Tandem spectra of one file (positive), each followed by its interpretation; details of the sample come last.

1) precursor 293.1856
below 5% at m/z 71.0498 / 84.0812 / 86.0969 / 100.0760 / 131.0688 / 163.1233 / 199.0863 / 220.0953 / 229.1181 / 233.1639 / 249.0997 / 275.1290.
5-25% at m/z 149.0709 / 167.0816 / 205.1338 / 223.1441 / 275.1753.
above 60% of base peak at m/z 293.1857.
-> Ion C16H25N2O3+, likely [M+H]+ of C16H24N2O3; structure open. (p = 0.72). RT 375 s.
Assigned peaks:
  71.0498: C4H7O+
  84.0812: C5H10N+
  86.0969: C5H12N+
  100.0760: C5H10NO+ (C11H15NO2 lost)
  149.0709: C8H9N2O+ (C8H16O2 lost)
  163.1233: C10H15N2+ (C6H10O3 lost)
  167.0816: C8H11N2O2+ (C8H14O lost)
  205.1338: C12H17N2O+ (C4H8O2 lost)
  223.1441: C12H19N2O2+ (C4H6O lost)
  275.1753: C16H23N2O2+ (H2O lost)
  293.1857: precursor

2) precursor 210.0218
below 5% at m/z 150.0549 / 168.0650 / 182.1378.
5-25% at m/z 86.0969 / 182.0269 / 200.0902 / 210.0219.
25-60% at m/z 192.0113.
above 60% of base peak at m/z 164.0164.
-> Ion C9H8NO3S+, likely [M+H]+ of C9H7NO3S; structure open. (p = 0.86). RT 378 s.
Assigned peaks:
  164.0164: C8H6NOS+ (CH2O2 lost)
  182.0269: C8H8NO2S+ (CO lost)
  192.0113: C9H6NO2S+ (H2O lost)
  210.0219: precursor

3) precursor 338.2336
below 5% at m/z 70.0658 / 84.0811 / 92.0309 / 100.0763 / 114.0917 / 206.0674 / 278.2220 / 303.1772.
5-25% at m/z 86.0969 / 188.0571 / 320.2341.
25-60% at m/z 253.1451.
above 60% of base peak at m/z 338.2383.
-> Small ions: 86.0969 C5H12N+. Formula: undetermined. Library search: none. RT 379 s.

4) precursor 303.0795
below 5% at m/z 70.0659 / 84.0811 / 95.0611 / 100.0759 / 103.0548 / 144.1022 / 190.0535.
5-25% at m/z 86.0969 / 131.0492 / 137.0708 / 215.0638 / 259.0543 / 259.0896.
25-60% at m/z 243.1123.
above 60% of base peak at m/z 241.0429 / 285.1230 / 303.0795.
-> Losses from the precursor: CO2 to 259.0896. Small ions: 86.0969 C5H12N+. Formula: undetermined. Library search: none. RT 379 s.

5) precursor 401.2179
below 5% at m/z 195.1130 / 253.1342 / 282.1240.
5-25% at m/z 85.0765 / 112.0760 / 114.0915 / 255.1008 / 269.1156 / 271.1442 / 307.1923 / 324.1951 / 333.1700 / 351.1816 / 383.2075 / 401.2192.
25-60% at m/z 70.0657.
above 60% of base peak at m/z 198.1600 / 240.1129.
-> Best ion formula, uncertain: C21H29N4O4+. (p = 0.51). RT 379 s.
Assigned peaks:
  70.0657: C4H8N+
  85.0765: C4H9N2+
  112.0760: C6H10NO+
  114.0915: C6H12NO+
  195.1130: C10H15N2O2+
  198.1600: C10H20N3O+
  240.1129: C14H14N3O+ (C7H15NO3 lost)
  253.1342: C16H17N2O+ (C5H12N2O3 lost)
  271.1442: C16H19N2O2+ (C5H10N2O2 lost)
  351.1816: C20H23N4O2+ (CH6O2 lost)
  401.2192: precursor

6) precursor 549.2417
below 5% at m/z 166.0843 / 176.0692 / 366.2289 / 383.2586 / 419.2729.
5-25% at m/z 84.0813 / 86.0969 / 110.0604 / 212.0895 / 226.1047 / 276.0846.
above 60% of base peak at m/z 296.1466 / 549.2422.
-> Small ions: 110.0604 C6H8NO+, 86.0969 C5H12N+, 84.0813 C5H10N+. Formula: undetermined. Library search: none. RT 379 s.

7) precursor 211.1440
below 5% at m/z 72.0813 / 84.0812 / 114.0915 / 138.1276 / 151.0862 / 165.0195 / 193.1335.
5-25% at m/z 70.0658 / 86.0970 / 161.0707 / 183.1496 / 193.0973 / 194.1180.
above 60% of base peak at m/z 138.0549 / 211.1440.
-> Ion C11H19N2O2+, likely [M+H]+ of C11H18N2O2; structure open. (p = 0.85). RT 379 s.
Structure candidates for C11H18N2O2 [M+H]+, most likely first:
  Cyclo(proline-leucine), CC(C)CC1NC(=O)C2CCCN2C1=O, p=46%
  something else, p=54%
Assigned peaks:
  70.0658: C4H8N+ (C7H11NO2 lost)
  86.0970: C5H12N+ (C6H7NO2 lost)
  114.0915: C6H12NO+ (C5H7NO lost)
  138.0549: C7H8NO2+ (C4H11N lost)
  183.1496: C10H19N2O+ (CO lost)
  193.1335: C11H17N2O+ (H2O lost)
  194.1180: C11H16NO2+ (NH3 lost)
  211.1440: precursor

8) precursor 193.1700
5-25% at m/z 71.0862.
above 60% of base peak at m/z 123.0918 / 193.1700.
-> Ion C12H21N2+, likely [M+H]+ of C12H20N2; structure open. (p = 0.71). RT 380 s.
Assigned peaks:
  71.0862: C5H11+ (C7H10N2 lost)
  123.0918: C7H11N2+ (C5H10 lost)
  193.1700: precursor

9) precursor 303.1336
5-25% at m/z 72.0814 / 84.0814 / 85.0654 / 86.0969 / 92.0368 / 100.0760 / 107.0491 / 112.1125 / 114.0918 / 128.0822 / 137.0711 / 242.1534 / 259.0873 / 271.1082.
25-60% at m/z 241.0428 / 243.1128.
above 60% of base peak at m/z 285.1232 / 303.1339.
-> Ion formula C16H19N2O4+; adduct and structure open. RT 380 s.

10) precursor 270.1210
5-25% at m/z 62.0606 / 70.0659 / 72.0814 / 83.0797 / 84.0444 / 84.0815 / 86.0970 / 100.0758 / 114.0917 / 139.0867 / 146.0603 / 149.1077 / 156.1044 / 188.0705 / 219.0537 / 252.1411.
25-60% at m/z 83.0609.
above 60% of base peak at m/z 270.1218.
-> Small ions: 149.1077 C9H13N2+, 139.0867 C7H11N2O+, 114.0917 C6H12NO+, 100.0758 C5H10NO+, 86.0970 C5H12N+, 84.0815 C5H10N+, 84.0444 C4H6NO+, 83.0609 C4H7N2+, 72.0814 C4H10N+, 62.0606 C2H8NO+. Formula: undetermined. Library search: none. RT 380 s.

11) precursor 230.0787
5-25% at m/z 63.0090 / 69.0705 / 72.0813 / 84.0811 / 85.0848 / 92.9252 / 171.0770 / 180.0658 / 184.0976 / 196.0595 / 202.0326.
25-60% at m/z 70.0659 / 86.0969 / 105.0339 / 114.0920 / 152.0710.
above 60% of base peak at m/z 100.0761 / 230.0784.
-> Small ions: 171.0770 C7H11N2O3+, 152.0710 C8H10NO2+, 100.0761 C5H10NO+, 86.0969 C5H12N+, 84.0811 C5H10N+, 72.0813 C4H10N+, 69.0705 C5H9+. Formula: undetermined. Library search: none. RT 381 s.

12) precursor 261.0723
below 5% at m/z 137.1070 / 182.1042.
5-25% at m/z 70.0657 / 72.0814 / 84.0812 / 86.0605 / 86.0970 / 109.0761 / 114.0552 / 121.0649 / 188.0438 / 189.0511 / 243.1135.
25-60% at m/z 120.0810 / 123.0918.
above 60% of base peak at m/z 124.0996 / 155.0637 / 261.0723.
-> Tentative formulas, best first: C10H17N2O2S2+ (82% of fragment height). Assuming C10H17N2O2S2+: main product ions: 189.0511 C7H13N2S2+, 155.0637 C7H11N2S+, 137.1070 C8H13N2+, 123.0918 C7H11N2+, 121.0649 C8H9O+, 120.0810 C8H10N+, 114.0552 C5H8NO2+, 109.0761 C6H9N2+, 86.0970 C5H12N+, 86.0605 C4H8NO+, 84.0812 C5H10N+, 72.0814 C4H10N+, 70.0657 C4H8N+. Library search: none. RT 382 s.

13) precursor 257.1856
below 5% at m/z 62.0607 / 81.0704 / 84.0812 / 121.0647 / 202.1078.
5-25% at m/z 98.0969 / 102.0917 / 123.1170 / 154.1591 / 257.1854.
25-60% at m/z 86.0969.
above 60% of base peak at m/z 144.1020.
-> Ion C13H25N2O3+, likely [M+H]+ of C13H24N2O3; structure open. Likely class: Carboxylic acids and derivatives. (p = 0.80). RT 382 s.
Structure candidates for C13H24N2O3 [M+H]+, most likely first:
  1-(2-amino-4-methylpentanoyl)azepane-2-carboxylic acid, CC(C)CC(N)C(=O)N1CCCCCC1C(=O)O, p=10%
  something else, p=90%
Assigned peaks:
  81.0704: C6H9+ (C7H16N2O3 lost)
  84.0812: C5H10N+ (C8H15NO3 lost)
  86.0969: C5H12N+ (C8H13NO3 lost)
  98.0969: C6H12N+ (C7H13NO3 lost)
  102.0917: C5H12NO+ (C8H13NO2 lost)
  121.0647: C8H9O+ (C5H16N2O2 lost)
  123.1170: C9H15+ (C4H10N2O3 lost)
  144.1020: C7H14NO2+ (C6H11NO lost)
  154.1591: C10H20N+ (C3H5NO3 lost)
  257.1854: precursor

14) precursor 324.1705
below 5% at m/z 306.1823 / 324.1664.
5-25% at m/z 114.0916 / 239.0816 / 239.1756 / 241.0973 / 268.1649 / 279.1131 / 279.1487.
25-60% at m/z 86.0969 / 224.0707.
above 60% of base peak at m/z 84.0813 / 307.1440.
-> Ion C19H22N3O2+, likely [M+H]+ of C19H21N3O2; structure open. (p = 0.83). RT 382 s.
Assigned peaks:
  84.0813: C5H10N+
  86.0969: C5H12N+
  114.0916: C6H12NO+
  224.0707: C14H10NO2+ (C5H12N2 lost)
  239.0816: C14H11N2O2+ (C5H11N lost)
  241.0973: C14H13N2O2+ (C5H9N lost)
  279.1131: C17H15N2O2+ (C2H7N lost)

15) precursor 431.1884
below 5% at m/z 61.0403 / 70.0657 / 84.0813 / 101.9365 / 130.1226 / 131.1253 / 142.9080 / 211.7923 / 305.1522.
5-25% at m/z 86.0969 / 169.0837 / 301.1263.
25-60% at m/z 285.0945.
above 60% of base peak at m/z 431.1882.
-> Small ions: 130.1226 C7H16NO+, 86.0969 C5H12N+, 84.0813 C5H10N+, 70.0657 C4H8N+. Formula: undetermined. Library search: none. RT 385 s.

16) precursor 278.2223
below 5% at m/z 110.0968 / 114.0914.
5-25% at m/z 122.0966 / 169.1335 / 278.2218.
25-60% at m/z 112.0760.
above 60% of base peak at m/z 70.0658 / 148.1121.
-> Tentative formulas, best first: C16H28N3O+ (85% of fragment height). The first would be C16H27N3O as [M+H]+. Assuming C16H28N3O+: main product ions: 169.1335 C9H17N2O+, 148.1121 C10H14N+, 122.0966 C8H12N+, 112.0760 C6H10NO+, 70.0658 C4H8N+. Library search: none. RT 385 s.

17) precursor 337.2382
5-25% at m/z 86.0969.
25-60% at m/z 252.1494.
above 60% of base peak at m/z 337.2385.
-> Best ion formula, uncertain: C21H29N4+. (p = 0.70). RT 385 s.
Assigned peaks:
  86.0969: C5H12N+
  252.1494: C16H18N3+ (C5H11N lost)
  337.2385: precursor

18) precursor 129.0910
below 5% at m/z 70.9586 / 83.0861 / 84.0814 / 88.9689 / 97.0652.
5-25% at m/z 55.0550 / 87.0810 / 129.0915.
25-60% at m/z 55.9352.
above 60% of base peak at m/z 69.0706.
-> Ion C7H13O2+, likely [M+H]+ of C7H12O2; structure open. (p = 0.89). RT 387 s.
Assigned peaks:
  55.0550: C4H7+ (C3H6O2 lost)
  69.0706: C5H9+ (C2H4O2 lost)
  87.0810: C5H11O+ (C2H2O lost)
  97.0652: C6H9O+ (CH4O lost)
  129.0915: precursor

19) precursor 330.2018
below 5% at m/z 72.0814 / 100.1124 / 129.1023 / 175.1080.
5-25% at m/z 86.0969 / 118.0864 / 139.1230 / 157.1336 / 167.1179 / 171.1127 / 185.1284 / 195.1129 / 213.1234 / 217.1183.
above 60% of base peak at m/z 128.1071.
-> Ion C15H28N3O5+, likely [M+H]+ of C15H27N3O5; structure open. Likely class: Carboxylic acids and derivatives. (p = 0.85). RT 387 s.
Assigned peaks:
  86.0969: C5H12N+
  100.1124: C6H14N+
  118.0864: C5H12NO2+
  128.1071: C7H14NO+
  129.1023: C6H13N2O+
  139.1230: C8H15N2+ (C7H13NO5 lost)
  157.1336: C8H17N2O+ (C7H11NO4 lost)
  167.1179: C9H15N2O+ (C6H13NO4 lost)
  171.1127: C8H15N2O2+ (C7H13NO3 lost)
  185.1284: C9H17N2O2+ (C6H11NO3 lost)
  195.1129: C10H15N2O2+ (C5H13NO3 lost)
  213.1234: C10H17N2O3+ (C5H11NO2 lost)
  217.1183: C9H17N2O4+ (C6H11NO lost)

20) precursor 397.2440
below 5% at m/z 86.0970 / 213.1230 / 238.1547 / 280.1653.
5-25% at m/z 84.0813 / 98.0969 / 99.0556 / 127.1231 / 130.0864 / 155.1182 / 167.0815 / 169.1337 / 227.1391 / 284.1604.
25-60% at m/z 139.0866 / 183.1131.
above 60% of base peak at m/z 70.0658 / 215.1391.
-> Ion C19H33N4O5+, likely [M+H]+ of C19H32N4O5; structure open. (p = 0.79). RT 387 s.
Assigned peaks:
  70.0658: C4H8N+
  84.0813: C5H10N+
  98.0969: C6H12N+
  99.0556: C4H7N2O+
  127.1231: C7H15N2+
  130.0864: C6H12NO2+
  139.0866: C7H11N2O+
  155.1182: C8H15N2O+
  167.0815: C8H11N2O2+
  169.1337: C9H17N2O+
  183.1131: C9H15N2O2+
  213.1230: C10H17N2O3+ (C9H16N2O2 lost)
  215.1391: C10H19N2O3+ (C9H14N2O2 lost)
  227.1391: C11H19N2O3+ (C8H14N2O2 lost)
  238.1547: C12H20N3O2+ (C7H13NO3 lost)
  284.1604: C13H22N3O4+ (C6H11NO lost)

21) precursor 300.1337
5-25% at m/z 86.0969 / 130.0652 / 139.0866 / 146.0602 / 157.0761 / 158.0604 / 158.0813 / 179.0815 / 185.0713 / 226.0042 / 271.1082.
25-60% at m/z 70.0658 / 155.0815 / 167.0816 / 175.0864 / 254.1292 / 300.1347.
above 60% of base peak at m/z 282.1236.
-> [M+H]+ of C16H17N3O3; a weak lead is O=C1C2CC3(O)c4ccccc4NC3N2C(=O)C2CCCN12 or something close to it. Likely class: Indoles and derivatives. (p = 0.52). RT 388 s.
Structure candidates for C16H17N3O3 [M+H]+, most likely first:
  O=C1C2CC3(O)c4ccccc4NC3N2C(=O)C2CCCN12, p=52%
  something else, p=48%
Assigned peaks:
  70.0658: C4H8N+
  86.0969: C5H12N+
  130.0652: C9H8N+ (C7H10N2O3 lost)
  139.0866: C7H11N2O+ (C9H7NO2 lost)
  146.0602: C9H8NO+ (C7H10N2O2 lost)
  155.0815: C7H11N2O2+ (C9H7NO lost)
  157.0761: C10H9N2+ (C6H9NO3 lost)
  158.0604: C10H8NO+ (C6H10N2O2 lost)
  158.0813: C7H12NO3+ (C9H6N2 lost)
  167.0816: C8H11N2O2+ (C8H7NO lost)
  175.0864: C10H11N2O+ (C6H7NO2 lost)
  179.0815: C9H11N2O2+ (C7H7NO lost)
  185.0713: C11H9N2O+ (C5H9NO2 lost)
  254.1292: C15H16N3O+ (CH2O2 lost)
  271.1082: C15H15N2O3+ (CH3N lost)
  282.1236: C16H16N3O2+ (H2O lost)
  300.1347: precursor

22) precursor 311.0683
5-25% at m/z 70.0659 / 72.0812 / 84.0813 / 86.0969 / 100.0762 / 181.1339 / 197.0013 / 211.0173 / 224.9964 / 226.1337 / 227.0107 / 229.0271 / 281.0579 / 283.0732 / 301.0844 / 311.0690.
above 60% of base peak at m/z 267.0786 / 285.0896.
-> Probably not a sample metabolite as such: iron adduct ion, FeC12H19N2O4+. (p = 0.78). RT 389 s.

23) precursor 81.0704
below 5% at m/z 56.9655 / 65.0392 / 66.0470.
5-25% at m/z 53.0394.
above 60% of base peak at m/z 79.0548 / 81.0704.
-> Losses from the precursor: C2H4 to 53.0394. Small ions: 79.0548 C6H7+. Formula: undetermined. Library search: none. RT 390 s.

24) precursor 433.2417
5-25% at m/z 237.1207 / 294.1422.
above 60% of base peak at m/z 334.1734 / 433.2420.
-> Ion C20H34N4NaO5+, likely [M+Na]+ of C20H34N4O5; structure open. RT 392 s.

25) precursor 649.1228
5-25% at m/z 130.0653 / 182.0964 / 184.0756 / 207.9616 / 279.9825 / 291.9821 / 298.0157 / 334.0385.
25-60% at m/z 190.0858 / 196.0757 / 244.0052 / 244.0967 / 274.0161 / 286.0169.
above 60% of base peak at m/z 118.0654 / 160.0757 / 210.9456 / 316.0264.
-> Small ions: 160.0757 C10H10NO+, 130.0653 C9H8N+, 118.0654 C8H8N+. Formula: undetermined. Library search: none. RT 394 s.

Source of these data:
Sample origin: Caenorhabditis elegans
Instrument: Q Exactive HF
Study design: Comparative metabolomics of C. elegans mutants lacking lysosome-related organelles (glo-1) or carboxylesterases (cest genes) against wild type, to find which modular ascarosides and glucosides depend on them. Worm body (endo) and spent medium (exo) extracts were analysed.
Sample metadata: method: MS2 acquisition: top5; genotype: wild type (N2); material: spent medium (exo-metabolome)
Study: Modular metabolite assembly in C. elegans depends on carboxylesterases and formation of lysosome-related organelles
